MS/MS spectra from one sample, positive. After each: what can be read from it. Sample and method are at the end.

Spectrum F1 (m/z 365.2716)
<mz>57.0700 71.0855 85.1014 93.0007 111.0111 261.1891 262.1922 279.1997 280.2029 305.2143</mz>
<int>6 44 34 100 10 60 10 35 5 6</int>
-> C19H41O4S+; most likely C19H40O4S as [M+H]+. No structure assigned. Eluted at 1765 s.
Peak assignments: 57.0700 C4H9+; 71.0855 C5H11+; 85.1014 C6H13+; 93.0007 C2H5O2S+; 111.0111 C2H7O3S+; 261.1891 C14H29O2S+; 279.1997 C14H31O3S+ loss of C5H10O; 305.2143 C16H33O3S+ loss of C3H8O

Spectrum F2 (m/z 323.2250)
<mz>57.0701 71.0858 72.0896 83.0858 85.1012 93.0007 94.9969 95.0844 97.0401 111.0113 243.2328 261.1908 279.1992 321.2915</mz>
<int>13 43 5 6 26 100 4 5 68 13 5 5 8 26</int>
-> Tentatively 2-(2-dodecylsulfonylethoxy)ethanol, CCCCCCCCCCCCS(=O)(=O)CCOCCO or a related isomer (C16H34O4S, [M+H]+). Eluted at 1766 s.
Peak assignments: 57.0701 C4H9+; 71.0858 C5H11+; 83.0858 C6H11+; 85.1012 C6H13+; 93.0007 C2H5O2S+; 111.0113 C2H7O3S+; 243.2328 C15H31O2+ loss of CH4O2S; 279.1992 C14H31O3S+ loss of C2H4O
Ranked candidates for C16H34O4S [M+H]+: 41% 2-(2-dodecylsulfonylethoxy)ethanol, CCCCCCCCCCCCS(=O)(=O)CCOCCO; 59% none of these

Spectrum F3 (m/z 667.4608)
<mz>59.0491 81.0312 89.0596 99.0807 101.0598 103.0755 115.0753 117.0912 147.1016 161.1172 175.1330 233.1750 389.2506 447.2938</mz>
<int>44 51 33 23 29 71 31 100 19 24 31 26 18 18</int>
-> By mass alone: 161.1172 C8H17O3+, 147.1016 C7H15O3+, 117.0912 C6H13O2+, 115.0753 C6H11O2+, 103.0755 C5H11O2+, 101.0598 C5H9O2+, 99.0807 C6H11O+, 89.0596 C4H9O2+, 59.0491 C3H7O+. Eluted at 1771 s.

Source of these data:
Species: Streptomyces
Acquired on: maXis
Preparation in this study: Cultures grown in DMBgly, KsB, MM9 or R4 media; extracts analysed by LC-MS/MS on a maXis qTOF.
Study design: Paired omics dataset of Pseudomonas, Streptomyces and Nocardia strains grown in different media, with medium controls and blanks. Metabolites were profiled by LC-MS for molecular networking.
Medium: R4
Strain: SW4
Dataset: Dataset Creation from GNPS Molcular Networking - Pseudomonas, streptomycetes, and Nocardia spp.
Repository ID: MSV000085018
